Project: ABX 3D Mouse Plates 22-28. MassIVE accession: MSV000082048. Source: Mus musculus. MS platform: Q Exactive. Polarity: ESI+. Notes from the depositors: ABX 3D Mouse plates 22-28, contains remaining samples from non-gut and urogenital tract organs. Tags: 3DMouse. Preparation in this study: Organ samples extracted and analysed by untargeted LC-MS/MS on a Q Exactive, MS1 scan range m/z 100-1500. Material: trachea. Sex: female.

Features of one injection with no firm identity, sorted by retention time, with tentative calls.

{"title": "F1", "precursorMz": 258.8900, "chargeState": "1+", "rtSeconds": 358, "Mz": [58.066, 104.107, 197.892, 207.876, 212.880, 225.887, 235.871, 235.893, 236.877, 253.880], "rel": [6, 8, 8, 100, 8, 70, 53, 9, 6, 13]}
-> Reads as inorganic or metal-containing ion. (p = 0.80)

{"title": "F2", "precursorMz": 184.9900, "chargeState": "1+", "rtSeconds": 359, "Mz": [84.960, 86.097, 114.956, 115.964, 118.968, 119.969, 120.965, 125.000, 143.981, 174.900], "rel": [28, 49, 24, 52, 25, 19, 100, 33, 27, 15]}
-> Reads as inorganic or metal-containing ion. (p = 0.80)

{"title": "F3", "precursorMz": 325.2005, "chargeState": "1+", "rtSeconds": 361, "Mz": [104.107, 153.054, 184.074, 209.117, 210.120, 233.901, 237.112, 261.893, 269.139, 293.174], "rel": [10, 8, 9, 100, 5, 8, 91, 10, 26, 5], "ion": ["", "C8H9O3+ (loss of C10H20O2)", "", "C12H17O3+ (loss of C6H12O2)", "", "", "C13H17O4+ (loss of C5H12O)", "", "C14H21O5+ (loss of C4H8)", "C17H25O4+ (loss of CH4O)"]}
-> C18H29O5+; most likely C18H28O5 as [M+H]+. No structure assigned. (p = 0.81)

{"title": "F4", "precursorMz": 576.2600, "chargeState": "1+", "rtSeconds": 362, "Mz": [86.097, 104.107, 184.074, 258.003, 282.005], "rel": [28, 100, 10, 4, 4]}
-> By mass alone: 104.107 C5H14NO+, 86.097 C5H12N+.

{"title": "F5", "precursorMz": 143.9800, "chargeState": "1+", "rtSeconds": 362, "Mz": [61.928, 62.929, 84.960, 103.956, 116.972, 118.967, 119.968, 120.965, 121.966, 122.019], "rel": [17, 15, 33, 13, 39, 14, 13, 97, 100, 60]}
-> Reads as inorganic or metal-containing ion. (p = 0.80)

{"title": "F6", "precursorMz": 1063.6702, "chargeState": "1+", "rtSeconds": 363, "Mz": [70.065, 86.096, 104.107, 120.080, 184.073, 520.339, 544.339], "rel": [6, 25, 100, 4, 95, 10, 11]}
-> By mass alone: 104.107 C5H14NO+, 86.096 C5H12N+, 70.065 C4H8N+.

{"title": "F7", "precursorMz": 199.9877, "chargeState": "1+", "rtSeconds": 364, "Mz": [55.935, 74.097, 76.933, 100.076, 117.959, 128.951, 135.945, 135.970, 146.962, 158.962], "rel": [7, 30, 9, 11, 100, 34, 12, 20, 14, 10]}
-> Reads as inorganic or metal-containing ion. (p = 0.80)

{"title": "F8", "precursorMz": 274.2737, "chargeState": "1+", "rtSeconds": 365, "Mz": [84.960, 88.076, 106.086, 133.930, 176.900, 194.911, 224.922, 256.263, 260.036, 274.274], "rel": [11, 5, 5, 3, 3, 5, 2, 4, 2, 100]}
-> Ion formula probably C16H36NO2+.

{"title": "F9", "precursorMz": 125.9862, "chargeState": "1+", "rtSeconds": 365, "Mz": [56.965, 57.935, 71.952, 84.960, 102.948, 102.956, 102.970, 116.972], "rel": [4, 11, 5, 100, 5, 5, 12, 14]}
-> Reads as inorganic or metal-containing ion. (p = 0.80)

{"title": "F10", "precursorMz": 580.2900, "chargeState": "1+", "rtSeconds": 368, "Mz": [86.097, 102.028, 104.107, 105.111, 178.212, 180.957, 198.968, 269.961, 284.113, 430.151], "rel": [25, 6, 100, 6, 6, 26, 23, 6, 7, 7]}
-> By mass alone: 104.107 C5H14NO+, 86.097 C5H12N+.

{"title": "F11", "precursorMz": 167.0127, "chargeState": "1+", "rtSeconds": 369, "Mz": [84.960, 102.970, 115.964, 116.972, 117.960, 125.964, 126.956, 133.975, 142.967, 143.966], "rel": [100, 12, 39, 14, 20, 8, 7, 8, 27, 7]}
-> Reads as inorganic or metal-containing ion. (p = 0.80)

{"title": "F12", "precursorMz": 570.2833, "chargeState": "1+", "rtSeconds": 369, "Mz": [79.054, 81.070, 86.097, 88.039, 91.054, 98.984, 104.107, 106.050, 184.073, 385.276], "rel": [15, 15, 20, 46, 16, 18, 67, 33, 100, 22], "ion": ["C6H7+", "C6H9+", "C5H12N+", "C3H6NO2+", "C7H7+", "H4O4P+", "C5H14NO+", "C3H8NO3+", "C5H15NO4P+", ""]}
-> A weak lead: LPS 22:6, C28H44NO9P, [M+H]+. (p = 0.62)

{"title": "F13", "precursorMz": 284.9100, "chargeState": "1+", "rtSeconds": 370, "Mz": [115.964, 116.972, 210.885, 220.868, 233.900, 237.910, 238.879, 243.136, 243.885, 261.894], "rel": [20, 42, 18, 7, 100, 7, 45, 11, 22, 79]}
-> Reads as inorganic or metal-containing ion. (p = 0.80)

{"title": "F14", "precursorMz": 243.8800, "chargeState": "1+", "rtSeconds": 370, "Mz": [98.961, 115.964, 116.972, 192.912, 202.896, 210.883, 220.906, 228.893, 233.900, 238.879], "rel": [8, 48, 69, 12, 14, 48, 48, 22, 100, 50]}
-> Reads as inorganic or metal-containing ion. (p = 0.80)

{"title": "F15", "precursorMz": 546.2823, "chargeState": "1+", "rtSeconds": 372, "Mz": [60.045, 86.097, 88.039, 91.054, 93.070, 104.107, 105.070, 106.050, 184.073, 361.272], "rel": [7, 11, 27, 7, 7, 13, 7, 26, 100, 12], "ion": ["C2H6NO+", "C5H12N+", "C3H6NO2+", "C7H7+", "C7H9+", "C5H14NO+", "C8H9+", "C3H8NO3+", "C5H15NO4P+", ""]}
-> A weak lead: LPS 20:4, C26H44NO9P, [M+H]+. (p = 0.64)
